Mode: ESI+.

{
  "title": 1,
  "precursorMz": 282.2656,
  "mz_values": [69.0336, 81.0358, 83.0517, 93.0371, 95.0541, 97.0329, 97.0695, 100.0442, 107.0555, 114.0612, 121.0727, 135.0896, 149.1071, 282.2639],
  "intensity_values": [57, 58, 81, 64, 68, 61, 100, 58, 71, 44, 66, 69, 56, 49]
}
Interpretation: Small ions: 69.0336 C4H5O+. Retention time: 7.2 min.

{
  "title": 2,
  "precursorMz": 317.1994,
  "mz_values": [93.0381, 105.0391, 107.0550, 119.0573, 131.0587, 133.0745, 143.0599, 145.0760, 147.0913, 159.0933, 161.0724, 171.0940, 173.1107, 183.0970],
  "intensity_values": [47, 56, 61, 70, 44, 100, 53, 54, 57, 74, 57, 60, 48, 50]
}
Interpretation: Small ions: 147.0913 C9H11N2+, 145.0760 C9H9N2+, 143.0599 C9H7N2+. Retention time: 6.4 min.

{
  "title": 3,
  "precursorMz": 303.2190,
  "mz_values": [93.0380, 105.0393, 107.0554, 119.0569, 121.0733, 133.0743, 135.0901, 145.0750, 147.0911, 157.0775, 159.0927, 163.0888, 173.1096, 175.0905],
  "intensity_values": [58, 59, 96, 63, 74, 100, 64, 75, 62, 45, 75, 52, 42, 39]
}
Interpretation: Small ions: 147.0911 C9H11N2+. Retention time: 6.5 min.

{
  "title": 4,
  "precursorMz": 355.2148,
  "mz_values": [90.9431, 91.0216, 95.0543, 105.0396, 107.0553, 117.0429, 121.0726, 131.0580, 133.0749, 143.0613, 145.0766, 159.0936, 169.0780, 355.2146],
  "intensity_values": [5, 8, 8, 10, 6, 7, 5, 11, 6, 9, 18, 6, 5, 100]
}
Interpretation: Tentative composition C23H28N2Na+. A better scan would help confirm this. Retention time: 6.6 min.

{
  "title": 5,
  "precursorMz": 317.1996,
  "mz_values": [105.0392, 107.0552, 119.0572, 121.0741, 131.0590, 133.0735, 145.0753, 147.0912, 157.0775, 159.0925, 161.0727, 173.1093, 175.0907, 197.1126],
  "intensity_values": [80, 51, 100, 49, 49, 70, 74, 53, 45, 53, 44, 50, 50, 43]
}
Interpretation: Small ions: 147.0912 C9H11N2+. Retention time: 7.1 min.

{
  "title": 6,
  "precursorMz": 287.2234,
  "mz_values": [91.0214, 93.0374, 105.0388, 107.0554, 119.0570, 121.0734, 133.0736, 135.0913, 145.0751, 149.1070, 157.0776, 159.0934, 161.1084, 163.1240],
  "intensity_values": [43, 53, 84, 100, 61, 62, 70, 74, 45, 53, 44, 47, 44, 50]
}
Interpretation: Small ions: 149.1070 C9H13N2+, 135.0913 C8H11N2+. Retention time: 7.3 min.

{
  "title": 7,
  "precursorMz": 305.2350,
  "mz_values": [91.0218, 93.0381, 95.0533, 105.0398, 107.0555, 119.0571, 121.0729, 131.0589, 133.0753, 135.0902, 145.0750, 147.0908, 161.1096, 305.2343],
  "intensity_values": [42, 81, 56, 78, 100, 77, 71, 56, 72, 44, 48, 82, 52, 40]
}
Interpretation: Unknown. Retention time: 7.2 min.

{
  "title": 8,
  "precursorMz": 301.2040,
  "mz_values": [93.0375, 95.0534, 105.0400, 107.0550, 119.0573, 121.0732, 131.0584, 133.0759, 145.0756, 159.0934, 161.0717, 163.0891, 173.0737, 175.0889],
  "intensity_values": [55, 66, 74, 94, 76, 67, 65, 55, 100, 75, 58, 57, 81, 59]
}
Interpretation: Small ions: 133.0759 C8H9N2+. Retention time: 6.5 min.

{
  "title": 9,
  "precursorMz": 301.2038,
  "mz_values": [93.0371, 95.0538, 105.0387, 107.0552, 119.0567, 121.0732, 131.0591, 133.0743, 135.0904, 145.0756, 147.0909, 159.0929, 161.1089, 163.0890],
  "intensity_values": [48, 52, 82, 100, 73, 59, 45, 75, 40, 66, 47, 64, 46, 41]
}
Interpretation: No annotation. Retention time: 5.9 min.

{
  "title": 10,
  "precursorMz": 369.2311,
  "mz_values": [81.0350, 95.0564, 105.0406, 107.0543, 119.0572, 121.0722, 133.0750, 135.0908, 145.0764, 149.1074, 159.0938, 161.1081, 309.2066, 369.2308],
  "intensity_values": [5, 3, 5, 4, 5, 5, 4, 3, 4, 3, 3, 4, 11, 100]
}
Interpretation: Small ions: 149.1074 C9H13N2+, 145.0764 C9H9N2+. Retention time: 6.9 min.

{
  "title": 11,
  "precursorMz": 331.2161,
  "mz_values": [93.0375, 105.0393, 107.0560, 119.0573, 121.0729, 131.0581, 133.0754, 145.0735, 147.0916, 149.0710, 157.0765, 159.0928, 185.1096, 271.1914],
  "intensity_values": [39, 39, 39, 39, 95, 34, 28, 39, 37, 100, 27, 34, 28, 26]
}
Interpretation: Small ions: 157.0765 C10H9N2+, 147.0916 C9H11N2+. Retention time: 6.3 min.

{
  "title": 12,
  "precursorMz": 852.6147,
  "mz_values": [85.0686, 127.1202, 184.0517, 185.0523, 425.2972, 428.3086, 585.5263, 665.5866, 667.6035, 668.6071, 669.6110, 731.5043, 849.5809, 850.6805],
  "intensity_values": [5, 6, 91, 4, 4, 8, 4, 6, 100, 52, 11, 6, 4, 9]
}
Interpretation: Tentative composition C48H87NO9P+. Retention time: 7.5 min.
Assigned peaks: 667.6035 = C45H79O3+

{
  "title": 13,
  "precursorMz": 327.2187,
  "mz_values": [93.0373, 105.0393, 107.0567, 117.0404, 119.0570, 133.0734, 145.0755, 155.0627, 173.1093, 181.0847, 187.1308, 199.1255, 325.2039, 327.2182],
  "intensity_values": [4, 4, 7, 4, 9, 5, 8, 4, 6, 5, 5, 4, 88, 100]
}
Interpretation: Tentative composition C19H27N4O+. A better scan would help confirm this. Retention time: 5.8 min.

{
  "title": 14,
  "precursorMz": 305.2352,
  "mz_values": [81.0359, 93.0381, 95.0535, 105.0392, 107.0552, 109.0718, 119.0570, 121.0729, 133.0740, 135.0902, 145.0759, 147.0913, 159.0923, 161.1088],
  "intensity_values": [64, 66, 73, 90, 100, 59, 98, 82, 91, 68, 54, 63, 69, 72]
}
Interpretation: Small ions: 147.0913 C9H11N2+, 145.0759 C9H9N2+. Retention time: 6.2 min.

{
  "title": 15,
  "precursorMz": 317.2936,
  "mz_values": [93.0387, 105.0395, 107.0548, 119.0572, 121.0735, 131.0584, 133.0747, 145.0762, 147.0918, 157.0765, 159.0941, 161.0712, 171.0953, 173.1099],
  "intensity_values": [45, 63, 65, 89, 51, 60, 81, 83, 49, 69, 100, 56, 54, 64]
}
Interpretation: Small ions: 147.0918 C9H11N2+. Retention time: 6.5 min.

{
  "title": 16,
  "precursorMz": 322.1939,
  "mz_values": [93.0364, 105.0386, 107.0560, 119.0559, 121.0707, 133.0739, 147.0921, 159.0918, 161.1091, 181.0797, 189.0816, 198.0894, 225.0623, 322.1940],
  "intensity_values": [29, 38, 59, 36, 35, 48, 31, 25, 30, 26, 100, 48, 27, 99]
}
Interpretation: Small ions: 159.0918 C10H11N2+, 147.0921 C9H11N2+. Retention time: 5.8 min.

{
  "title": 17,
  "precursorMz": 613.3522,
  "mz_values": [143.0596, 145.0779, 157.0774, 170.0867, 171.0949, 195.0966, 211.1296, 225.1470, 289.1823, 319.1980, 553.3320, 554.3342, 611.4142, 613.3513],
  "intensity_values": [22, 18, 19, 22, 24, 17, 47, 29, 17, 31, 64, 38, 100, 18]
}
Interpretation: Not annotated. Retention time: 7.3 min.

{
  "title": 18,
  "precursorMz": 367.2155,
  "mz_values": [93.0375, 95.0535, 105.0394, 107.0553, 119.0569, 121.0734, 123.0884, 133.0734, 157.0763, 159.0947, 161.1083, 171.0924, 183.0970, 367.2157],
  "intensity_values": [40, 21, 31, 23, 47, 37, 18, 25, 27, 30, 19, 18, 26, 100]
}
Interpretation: Small ions: 157.0763 C10H9N2+. Retention time: 6.6 min.

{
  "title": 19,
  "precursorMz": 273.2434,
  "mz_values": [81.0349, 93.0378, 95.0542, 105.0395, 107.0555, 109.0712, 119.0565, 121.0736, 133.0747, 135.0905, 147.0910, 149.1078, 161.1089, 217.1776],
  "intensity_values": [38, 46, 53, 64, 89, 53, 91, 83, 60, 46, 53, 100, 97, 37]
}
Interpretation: No confident match or formula. Retention time: 7.4 min.

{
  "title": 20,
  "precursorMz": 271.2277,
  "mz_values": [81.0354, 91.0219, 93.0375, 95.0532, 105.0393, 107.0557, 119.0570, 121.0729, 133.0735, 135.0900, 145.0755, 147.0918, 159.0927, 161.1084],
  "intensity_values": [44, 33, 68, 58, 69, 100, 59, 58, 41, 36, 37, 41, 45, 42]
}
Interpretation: Not annotated. Retention time: 6.9 min.

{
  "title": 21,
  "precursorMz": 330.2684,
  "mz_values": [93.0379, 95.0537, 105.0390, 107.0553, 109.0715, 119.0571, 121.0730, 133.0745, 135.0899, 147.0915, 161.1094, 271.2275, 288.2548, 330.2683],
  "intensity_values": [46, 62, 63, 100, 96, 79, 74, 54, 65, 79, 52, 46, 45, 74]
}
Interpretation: No annotation. Retention time: 7.6 min.

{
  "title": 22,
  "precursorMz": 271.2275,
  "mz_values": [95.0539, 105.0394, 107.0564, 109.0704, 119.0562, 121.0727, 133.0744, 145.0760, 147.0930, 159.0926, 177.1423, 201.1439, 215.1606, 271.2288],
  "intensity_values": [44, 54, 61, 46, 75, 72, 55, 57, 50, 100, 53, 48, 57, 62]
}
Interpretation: Not annotated. Retention time: 7.6 min.

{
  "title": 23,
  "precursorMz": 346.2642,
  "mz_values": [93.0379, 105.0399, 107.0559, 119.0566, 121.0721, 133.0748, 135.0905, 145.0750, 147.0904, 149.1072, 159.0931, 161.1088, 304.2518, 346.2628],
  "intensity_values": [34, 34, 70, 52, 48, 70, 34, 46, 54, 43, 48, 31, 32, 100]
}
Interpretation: Mass differences fit C2H2O to 304.2518. Retention time: 5.8 min.

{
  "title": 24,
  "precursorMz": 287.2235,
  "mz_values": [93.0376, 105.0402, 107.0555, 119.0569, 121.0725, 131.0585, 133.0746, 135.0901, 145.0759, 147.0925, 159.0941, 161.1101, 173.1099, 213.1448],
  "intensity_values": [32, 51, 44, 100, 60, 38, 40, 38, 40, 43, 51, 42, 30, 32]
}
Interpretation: Small ions: 145.0759 C9H9N2+. Retention time: 6.2 min.

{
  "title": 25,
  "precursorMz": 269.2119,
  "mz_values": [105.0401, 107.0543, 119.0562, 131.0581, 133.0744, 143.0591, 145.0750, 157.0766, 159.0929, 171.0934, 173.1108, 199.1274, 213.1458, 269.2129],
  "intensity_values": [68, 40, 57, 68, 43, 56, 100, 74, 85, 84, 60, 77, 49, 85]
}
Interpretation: Not annotated. Retention time: 6.2 min.

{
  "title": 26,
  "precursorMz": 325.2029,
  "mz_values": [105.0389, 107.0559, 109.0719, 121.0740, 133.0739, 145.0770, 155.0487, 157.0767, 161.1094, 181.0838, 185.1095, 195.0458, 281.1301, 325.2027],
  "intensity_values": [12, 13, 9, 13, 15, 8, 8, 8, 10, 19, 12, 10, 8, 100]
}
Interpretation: Unknown. Retention time: 5.7 min.

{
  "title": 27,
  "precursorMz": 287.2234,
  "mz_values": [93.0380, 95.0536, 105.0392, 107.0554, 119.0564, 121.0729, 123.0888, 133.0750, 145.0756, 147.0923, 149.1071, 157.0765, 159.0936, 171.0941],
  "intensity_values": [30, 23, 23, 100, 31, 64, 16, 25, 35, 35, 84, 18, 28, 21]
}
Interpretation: Small ions: 157.0765 C10H9N2+, 149.1071 C9H13N2+, 145.0756 C9H9N2+. Retention time: 6.7 min.

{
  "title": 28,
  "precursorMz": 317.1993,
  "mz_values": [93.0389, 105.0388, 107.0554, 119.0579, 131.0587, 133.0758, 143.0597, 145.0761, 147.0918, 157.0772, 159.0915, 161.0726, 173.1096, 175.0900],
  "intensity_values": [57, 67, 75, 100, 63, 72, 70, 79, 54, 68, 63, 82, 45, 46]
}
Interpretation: Small ions: 159.0915 C10H11N2+, 147.0918 C9H11N2+, 145.0761 C9H9N2+, 133.0758 C8H9N2+. Retention time: 5.9 min.

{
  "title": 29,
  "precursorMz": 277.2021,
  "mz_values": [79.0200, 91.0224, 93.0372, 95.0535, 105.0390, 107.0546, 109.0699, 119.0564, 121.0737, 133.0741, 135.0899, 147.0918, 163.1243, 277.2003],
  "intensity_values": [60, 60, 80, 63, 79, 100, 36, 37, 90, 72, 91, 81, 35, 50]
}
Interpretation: Small ions: 147.0918 C9H11N2+. Retention time: 6.4 min.

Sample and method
Source: Sarcophyton glaucum
Acquired on: maXis
Study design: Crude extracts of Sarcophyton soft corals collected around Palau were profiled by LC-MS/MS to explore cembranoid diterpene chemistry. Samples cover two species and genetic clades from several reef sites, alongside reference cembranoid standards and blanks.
Method: C18 reverse phase, ESI positive, maXis
Latitude and longitude as deposited: 7.31 N, 134.52 E
Setting: KB Channel
Material: soft coral crude extract
Strain: S. glaucum clade F
Extract: dichloromethane-methanol (1:1)
Project: Sarcophyton coral samples from Palau
MassIVE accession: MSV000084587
